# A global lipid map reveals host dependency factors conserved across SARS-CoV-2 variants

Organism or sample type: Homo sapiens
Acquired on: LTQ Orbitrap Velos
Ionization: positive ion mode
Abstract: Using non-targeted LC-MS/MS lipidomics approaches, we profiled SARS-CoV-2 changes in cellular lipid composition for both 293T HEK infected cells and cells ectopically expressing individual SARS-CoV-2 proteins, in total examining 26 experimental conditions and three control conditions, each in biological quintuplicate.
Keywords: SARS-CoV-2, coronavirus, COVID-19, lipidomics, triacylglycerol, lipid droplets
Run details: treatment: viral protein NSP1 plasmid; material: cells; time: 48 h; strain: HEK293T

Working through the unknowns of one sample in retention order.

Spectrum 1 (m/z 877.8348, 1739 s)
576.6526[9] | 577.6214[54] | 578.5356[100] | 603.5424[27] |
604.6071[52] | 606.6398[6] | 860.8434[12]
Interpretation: Best ion formula, uncertain: C55H109N2O5+. A better scan would help confirm this.

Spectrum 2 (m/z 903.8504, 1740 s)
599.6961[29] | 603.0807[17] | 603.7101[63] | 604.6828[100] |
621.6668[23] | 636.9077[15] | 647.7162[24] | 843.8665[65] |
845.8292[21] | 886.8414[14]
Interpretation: Best ion formula, uncertain: C57H111N2O5+. Another ion of the same compound would help confirm this.

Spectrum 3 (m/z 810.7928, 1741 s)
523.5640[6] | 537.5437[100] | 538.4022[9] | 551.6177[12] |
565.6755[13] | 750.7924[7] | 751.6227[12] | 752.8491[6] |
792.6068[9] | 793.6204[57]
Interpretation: Best ion formula, uncertain: C51H104NO5+. A better scan would help confirm this.

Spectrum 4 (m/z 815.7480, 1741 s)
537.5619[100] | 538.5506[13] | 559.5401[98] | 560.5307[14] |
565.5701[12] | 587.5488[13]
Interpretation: Best ion formula, uncertain: C51H100NaO5+. Another ion of the same compound would help confirm this.

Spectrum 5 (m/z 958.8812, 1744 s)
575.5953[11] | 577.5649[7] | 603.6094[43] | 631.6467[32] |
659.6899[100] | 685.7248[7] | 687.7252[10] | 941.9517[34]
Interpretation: Best ion formula, uncertain: C61H116NO6+.

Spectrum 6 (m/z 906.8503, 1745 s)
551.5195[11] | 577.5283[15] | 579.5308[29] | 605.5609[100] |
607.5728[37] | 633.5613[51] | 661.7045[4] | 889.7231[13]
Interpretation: The ion is C57H112NO6+. A better scan would help confirm this.

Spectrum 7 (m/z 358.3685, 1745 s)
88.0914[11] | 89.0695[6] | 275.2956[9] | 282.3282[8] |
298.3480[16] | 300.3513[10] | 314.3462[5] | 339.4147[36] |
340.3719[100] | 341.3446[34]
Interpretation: Best ion formula, uncertain: C22H48NO2+. Much of the strong signal is not assigned to this ion.

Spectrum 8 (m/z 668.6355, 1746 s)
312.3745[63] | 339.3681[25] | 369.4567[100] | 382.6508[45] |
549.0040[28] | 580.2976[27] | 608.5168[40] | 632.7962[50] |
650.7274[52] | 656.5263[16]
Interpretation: Best ion formula, uncertain: C45H82NO2+. A better scan would help confirm this.

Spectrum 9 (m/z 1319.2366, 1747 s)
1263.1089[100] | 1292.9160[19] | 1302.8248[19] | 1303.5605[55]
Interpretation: The ion is C90H160NO4+. Another ion of the same compound would help confirm this. Much of the strong signal is not assigned to this ion.

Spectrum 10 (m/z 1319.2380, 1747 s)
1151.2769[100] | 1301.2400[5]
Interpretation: Best ion formula, uncertain: C90H160NO4+. Another ion of the same compound would help confirm this.

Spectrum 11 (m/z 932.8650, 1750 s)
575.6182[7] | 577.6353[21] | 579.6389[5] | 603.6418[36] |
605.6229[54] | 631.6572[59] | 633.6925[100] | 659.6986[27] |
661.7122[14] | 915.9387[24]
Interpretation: Ion C59H114NO6+, likely [M+NH4]+ of C59H110O6; structure open. (p = 0.82).
Fragment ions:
m/z 633.6925 C44H89O+
m/z 605.6229 C41H81O2+

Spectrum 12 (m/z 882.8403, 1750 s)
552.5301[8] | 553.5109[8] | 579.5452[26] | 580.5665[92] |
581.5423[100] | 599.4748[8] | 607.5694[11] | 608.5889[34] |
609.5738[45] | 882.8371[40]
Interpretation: Best ion formula, uncertain: C55H110NO6+. What was isolated is the M+2 isotope of that ion.

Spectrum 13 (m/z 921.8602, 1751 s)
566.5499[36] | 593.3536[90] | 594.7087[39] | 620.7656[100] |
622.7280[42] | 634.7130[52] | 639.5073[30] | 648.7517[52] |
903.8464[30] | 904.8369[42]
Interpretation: Best ion formula, uncertain: C57H113N2O6+. Another ion of the same compound would help confirm this.

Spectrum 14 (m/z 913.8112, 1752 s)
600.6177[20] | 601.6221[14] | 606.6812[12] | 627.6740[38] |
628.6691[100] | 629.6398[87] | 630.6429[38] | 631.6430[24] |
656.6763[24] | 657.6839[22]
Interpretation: Best ion formula, uncertain: C57H108NaO6+. What was isolated is the M+2 isotope of that ion.

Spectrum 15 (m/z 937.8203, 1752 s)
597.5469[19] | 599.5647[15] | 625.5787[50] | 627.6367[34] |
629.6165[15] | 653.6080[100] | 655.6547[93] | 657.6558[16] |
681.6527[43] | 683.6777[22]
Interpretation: Ion C59H110NaO6+, likely [M+Na]+ of C59H110O6; structure open. Class: Glycerolipids. A better scan would help confirm this. (p = 0.84).
Fragment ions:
m/z 681.6527 C45H86NaO2+
m/z 657.6558 C45H85O2+
m/z 653.6080 C41H81O5+
m/z 625.5787 C39H77O5+
m/z 597.5469 C37H73O5+
